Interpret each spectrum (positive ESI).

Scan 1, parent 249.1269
175.120   149
166.086   159 C9H12NO2+ (CH9NOS lost)
150.056   290
141.102   322 C7H13N2O+ (C3H8O2S lost)
138.066   237
134.094   135
133.030   378
132.103   260 C6H14NO2+ (C4H7NOS lost)
124.040   192 C6H6NO2+ (C4H15NOS lost)
115.087   161 C5H11N2O+ (C5H10O2S lost)
114.111   186
113.108   186
110.070   1000
104.053   368 C4H10NS+ (C6H11NO3 lost)
86.097   909 C5H12N+ (C5H9NO3S lost)
85.039   204 C3H5N2O+ (C7H16O2S lost)
84.080   501 C5H10N+ (C5H11NO3S lost)
84.044   248 C4H6NO+ (C6H15NO2S lost)
Annotation: Best ion formula, uncertain: C10H21N2O3S+. Likely class: Carboxylic acids and derivatives. (p = 0.58). Elutes at 1.2 min.

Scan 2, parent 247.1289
212.089   217
201.128   156
187.109   152 C8H15N2O3+ (C2H4O2 lost)
183.114   118
181.095   194
166.086   395 C9H12NO2+ (CH7NO3 lost)
142.105   115
141.102   1000 C7H13N2O+ (C3H6O4 lost)
124.038   122
113.107   491 C6H13N2+ (C4H6O5 lost)
110.097   114 C7H12N+ (C3H7NO5 lost)
110.071   245
110.023   584 C5H4NO2+ (C5H15NO3 lost)
98.023   193 C4H4NO2+ (C6H15NO3 lost)
88.039   232 C3H6NO2+ (C7H13NO3 lost)
87.056   193 C3H7N2O+ (C7H12O4 lost)
86.096   773 C5H12N+ (C5H7NO5 lost)
84.080   558 C5H10N+ (C5H9NO5 lost)
Annotation: [M+H]+ of C10H18N2O5; a weak lead is aspartylleucine, CC(C)CC(NC(=O)C(N)CC(=O)O)C(=O)O or something close to it. Likely class: Carboxylic acids and derivatives. (p = 0.57). Elutes at 1.2 min.
Possible structures for C10H18N2O5 [M+H]+ (probability): aspartylleucine, CC(C)CC(NC(=O)C(N)CC(=O)O)C(=O)O, p=0.57; Asp-Ile, CCC(C)C(NC(=O)C(N)CC(=O)O)C(=O)O, p=0.04; other, p=0.39

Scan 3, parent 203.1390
186.125   59
159.093   51
158.104   44
132.100   124
129.101   79
128.985   64
125.050   49
120.080   158
113.961   67
112.110   76
110.071   69
103.054   48 C8H7+ (CH12N2O3 lost)
100.018   58
97.971   54
94.064   43
93.045   52 C5H5N2+ (C4H14O3 lost)
86.096   1000 C5H12N+ (C4H7NO3 lost)
84.080   349 C5H10N+ (C4H9NO3 lost)
Annotation: C9H19N2O3+; most likely C9H18N2O3 as [M+H]+. No structure assigned. Likely class: Carboxylic acids and derivatives. (p = 0.82). Elutes at 1.1 min.
Possible structures for C9H18N2O3 [M+H]+ (probability): Ala-Ile, CCC(C)C(NC(=O)C(C)N)C(=O)O, p=0.07; H-Beta-Ala-Leu-OH, CC(C)CC(NC(=O)CCN)C(=O)O, p=0.04; Leu-ala, CC(C)CC(N)C(=O)NC(C)C(=O)O, p=0.04; other, p=0.85

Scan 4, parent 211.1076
211.109   1000 C10H15N2O3+ (precursor)
178.063   80 C10H10O3+•
157.161   57
156.137   55
141.959   51
129.103   59
120.079   244
114.054   620 C5H8NO2+ (C5H7NO lost)
113.112   51
110.070   159
102.970   55
99.062   80
98.058   299
94.065   53 C6H8N+ (C4H7NO3 lost)
86.096   78 C5H12N+ (C5H3NO3 lost)
86.061   246 C4H8NO+ (C6H7NO2 lost)
84.961   53
84.080   232 C5H10N+ (C5H5NO3 lost)
Annotation: Best ion formula, uncertain: C10H15N2O3+. (p = 0.55). Elutes at 1.2 min.
Possible structures for C10H14N2O3 [M+H]+ (probability): Cyclic-Pro-hyp, O=C1C2CC(O)CN2C(=O)C2CCCN12, p=0.07; NC1C=CCC2CCC(C(=O)O)N2C1=O, p=0.03; other, p=0.90

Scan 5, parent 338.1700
286.151   993 C13H22N2O5+•
269.125   283 C13H19NO5+•
259.094   172 C13H13N3O3+•
258.153   556
241.130   554 C12H19NO4+•
227.101   238
207.114   221 C11H15N2O2+ (C5H9NO3 lost)
148.061   437
136.074   163
130.050   634 C5H8NO3+
129.101   156
112.086   300 C5H10N3+
110.071   297 C5H8N3+
102.055   636 C4H8NO2+
86.096   428 C5H12N+
84.960   174
84.081   318 C5H10N+
84.044   1000 C4H6NO+
Annotation: Best ion formula, uncertain: C16H24N3O5+. The call may need more than this one scan. (p = 0.64). Elutes at 1.3 min.

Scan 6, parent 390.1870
259.093   642 C10H15N2O6+ (C6H13NO2 lost)
243.131   205
241.080   259
216.145   176
215.139   768 C10H19N2O3+ (C6H9NO5 lost)
212.111   101
197.132   227 C15H17+ (CH11N3O8 lost)
153.068   101
148.061   288 C5H10NO4+
136.059   107
130.050   432 C5H8NO3+
129.101   122
102.054   251
87.100   92
86.096   1000 C5H12N+
86.061   167 C4H8NO+
84.081   115 C5H10N+
84.044   344 C4H6NO+
Annotation: [M+H]+ of C16H27N3O8; a weak lead is Glu-Leu-Glu, CC(C)CC(NC(=O)C(N)CCC(=O)O)C(=O)NC(CCC(=O)O)C(=O)O or something close to it. Likely class: Polypeptides. (p = 0.50). Elutes at 1.2 min.

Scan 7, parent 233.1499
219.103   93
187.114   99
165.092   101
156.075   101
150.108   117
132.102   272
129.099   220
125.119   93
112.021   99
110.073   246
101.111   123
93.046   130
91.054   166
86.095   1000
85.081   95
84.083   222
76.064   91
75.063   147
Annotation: Composition C10H21N2O4+; not identified further. A better scan would help confirm this. Elutes at 1.2 min.

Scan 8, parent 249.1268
201.122   241 C9H17N2O3+ (CH4S lost)
156.099   174
150.059   493 C5H12NO2S+ (C5H9NO lost)
142.110   193
141.102   404 C7H13N2O+ (C3H8O2S lost)
136.075   195 C8H10NO+ (C2H11NO2S lost)
133.031   338 C5H9O2S+ (C5H12N2O lost)
124.039   151 C6H6NO2+ (C4H15NOS lost)
120.081   220 C8H10N+ (C2H11NO3S lost)
110.070   710
110.023   183 C5H4NO2+ (C5H17NOS lost)
107.049   171 C7H7O+ (C3H14N2O2S lost)
104.054   496
96.081   179 C6H10N+ (C4H11NO3S lost)
88.040   270 C3H6NO2+ (C7H15NOS lost)
86.096   1000 C5H12N+ (C5H9NO3S lost)
84.079   284
84.045   201 C4H6NO+ (C6H15NO2S lost)
Annotation: Best ion formula, uncertain: C10H21N2O3S+. Likely class: Carboxylic acids and derivatives. (p = 0.58). Elutes at 1.2 min.

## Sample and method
Acquired on: maXis
Method: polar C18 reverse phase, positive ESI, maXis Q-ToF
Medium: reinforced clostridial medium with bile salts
Run type: medium control
Extract: methanol
Time: 72 h anaerobic incubation
Strain: Bacteroides eggerthii 1_2_48FAA
Title: Human-associated bacteria cultured with bile acids
Tags: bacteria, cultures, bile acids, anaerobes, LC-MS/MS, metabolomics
